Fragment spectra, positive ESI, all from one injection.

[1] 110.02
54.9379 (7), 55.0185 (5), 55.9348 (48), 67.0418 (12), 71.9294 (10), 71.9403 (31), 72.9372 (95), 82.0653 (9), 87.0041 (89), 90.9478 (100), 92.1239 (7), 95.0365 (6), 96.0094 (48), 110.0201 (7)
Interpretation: Reads as inorganic or metal-containing ion. Estimated probability 0.80. Elutes at 11.5 min.

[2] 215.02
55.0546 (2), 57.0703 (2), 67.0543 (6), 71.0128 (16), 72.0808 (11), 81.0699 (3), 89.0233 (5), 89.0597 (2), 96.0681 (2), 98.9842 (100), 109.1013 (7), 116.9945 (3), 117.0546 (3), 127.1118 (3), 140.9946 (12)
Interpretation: Low-mass fragments fit 89.0233 C3H5O3+, 71.0128 C3H3O2+, 67.0543 C5H7+. Elutes at 11.4 min.

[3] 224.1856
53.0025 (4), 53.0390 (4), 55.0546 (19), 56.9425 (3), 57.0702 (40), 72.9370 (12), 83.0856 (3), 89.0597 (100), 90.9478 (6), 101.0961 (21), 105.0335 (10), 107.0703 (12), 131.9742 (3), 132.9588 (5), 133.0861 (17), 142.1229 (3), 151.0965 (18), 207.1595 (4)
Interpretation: Low-mass fragments fit 151.0965 C6H15O4+, 107.0703 C4H11O3+. Elutes at 11.3 min.

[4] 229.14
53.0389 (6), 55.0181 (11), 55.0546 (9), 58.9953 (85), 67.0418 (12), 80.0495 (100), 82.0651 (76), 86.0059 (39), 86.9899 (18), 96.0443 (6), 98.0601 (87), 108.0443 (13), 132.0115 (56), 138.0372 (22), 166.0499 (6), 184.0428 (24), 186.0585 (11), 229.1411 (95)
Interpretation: Unassigned. Elutes at 11.5 min.

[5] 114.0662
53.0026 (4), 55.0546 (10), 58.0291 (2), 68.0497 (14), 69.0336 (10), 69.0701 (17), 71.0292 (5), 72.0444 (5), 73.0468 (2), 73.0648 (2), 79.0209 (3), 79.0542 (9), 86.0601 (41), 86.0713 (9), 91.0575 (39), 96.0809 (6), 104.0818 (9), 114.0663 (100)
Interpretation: Low-mass fragments fit 86.0713 C3H8N3+, 86.0601 C4H8NO+, 72.0444 C3H6NO+, 69.0701 C5H9+, 69.0336 C4H5O+, 68.0497 C4H6N+, 55.0546 C4H7+. Elutes at 11.4 min.

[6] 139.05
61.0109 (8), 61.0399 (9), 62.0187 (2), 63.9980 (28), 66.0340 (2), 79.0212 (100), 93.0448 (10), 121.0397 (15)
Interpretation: Low-mass fragments fit 93.0448 C5H5N2+. Elutes at 11.2 min.

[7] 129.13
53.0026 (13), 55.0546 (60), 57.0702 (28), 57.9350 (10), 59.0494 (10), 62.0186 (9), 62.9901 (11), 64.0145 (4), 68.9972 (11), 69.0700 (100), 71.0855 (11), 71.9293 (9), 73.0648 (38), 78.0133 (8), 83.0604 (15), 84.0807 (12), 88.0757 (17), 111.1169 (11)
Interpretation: No confident match or formula. Elutes at 11.4 min.

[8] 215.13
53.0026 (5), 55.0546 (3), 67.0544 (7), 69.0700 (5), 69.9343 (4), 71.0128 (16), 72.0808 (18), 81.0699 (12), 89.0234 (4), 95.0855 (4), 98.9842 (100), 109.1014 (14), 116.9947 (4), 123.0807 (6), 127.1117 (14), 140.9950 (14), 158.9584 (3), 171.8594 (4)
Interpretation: Low-mass fragments fit 123.0807 C8H11O+, 109.1014 C8H13+, 81.0699 C6H9+, 72.0808 C4H10N+, 69.0700 C5H9+, 67.0544 C5H7+. Elutes at 11.2 min.

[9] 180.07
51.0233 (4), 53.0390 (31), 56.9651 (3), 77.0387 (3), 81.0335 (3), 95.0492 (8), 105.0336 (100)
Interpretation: No annotation. Elutes at 11.5 min.

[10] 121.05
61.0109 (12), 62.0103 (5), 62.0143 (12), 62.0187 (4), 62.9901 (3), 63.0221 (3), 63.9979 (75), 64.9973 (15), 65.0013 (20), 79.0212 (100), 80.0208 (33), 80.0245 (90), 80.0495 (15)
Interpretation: Low-mass fragments fit 80.0245 C3H2N3+. Elutes at 11.4 min.

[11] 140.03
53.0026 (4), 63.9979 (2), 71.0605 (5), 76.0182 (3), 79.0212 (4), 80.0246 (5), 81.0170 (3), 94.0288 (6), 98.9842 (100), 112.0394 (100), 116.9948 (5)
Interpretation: Not annotated. Elutes at 11.4 min.

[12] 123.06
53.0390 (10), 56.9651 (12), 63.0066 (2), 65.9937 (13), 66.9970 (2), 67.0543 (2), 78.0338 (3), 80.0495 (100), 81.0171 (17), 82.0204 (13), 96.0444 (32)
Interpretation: Unassigned. Elutes at 11.5 min.

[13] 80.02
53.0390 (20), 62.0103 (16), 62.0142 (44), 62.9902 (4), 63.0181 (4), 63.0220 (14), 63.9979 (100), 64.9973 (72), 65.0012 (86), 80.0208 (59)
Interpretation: No confident match or formula. Elutes at 11.4 min.

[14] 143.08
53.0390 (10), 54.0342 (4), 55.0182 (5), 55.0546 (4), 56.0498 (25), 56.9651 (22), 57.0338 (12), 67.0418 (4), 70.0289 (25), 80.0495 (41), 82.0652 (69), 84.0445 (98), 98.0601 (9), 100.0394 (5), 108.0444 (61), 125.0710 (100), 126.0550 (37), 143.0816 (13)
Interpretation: Low-mass fragments fit 126.0550 C6H8NO2+, 125.0710 C6H9N2O+, 98.0601 C5H8NO+, 84.0445 C4H6NO+, 82.0652 C5H8N+, 80.0495 C5H6N+, 70.0289 C3H4NO+, 57.0338 C3H5O+, 56.0498 C3H6N+, 53.0390 C4H5+. Commonly read as 84.0445 (glutamate or glutamine fragment), though other structures fit. Elutes at 11.3 min.

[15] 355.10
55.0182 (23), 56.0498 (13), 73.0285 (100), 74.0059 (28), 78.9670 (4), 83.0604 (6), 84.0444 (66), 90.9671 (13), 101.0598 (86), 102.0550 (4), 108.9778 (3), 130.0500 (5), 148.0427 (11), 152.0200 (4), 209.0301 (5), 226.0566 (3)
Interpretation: Low-mass fragments fit 130.0500 C5H8NO3+, 101.0598 C5H9O2+, 84.0444 C4H6NO+, 83.0604 C4H7N2+, 73.0285 C3H5O2+, 56.0498 C3H6N+, 55.0182 C3H3O+. Commonly read as 84.0444 (glutamate or glutamine fragment), though other structures fit. Elutes at 11.3 min.

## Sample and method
Instrument: Q Exactive
Study design: Reference metabolite standards were measured by pHILIC and HILIC LC-MS and MS/MS for metabolite identification. Standards were split into three mixtures to limit solubility, co-elution and isomer problems.
Method: MS/MS fragmentation, positive mode
Material: metabolite standard mixture 3 (sugars, organic acids, phosphates, nucleotides)
Run type: standard
Data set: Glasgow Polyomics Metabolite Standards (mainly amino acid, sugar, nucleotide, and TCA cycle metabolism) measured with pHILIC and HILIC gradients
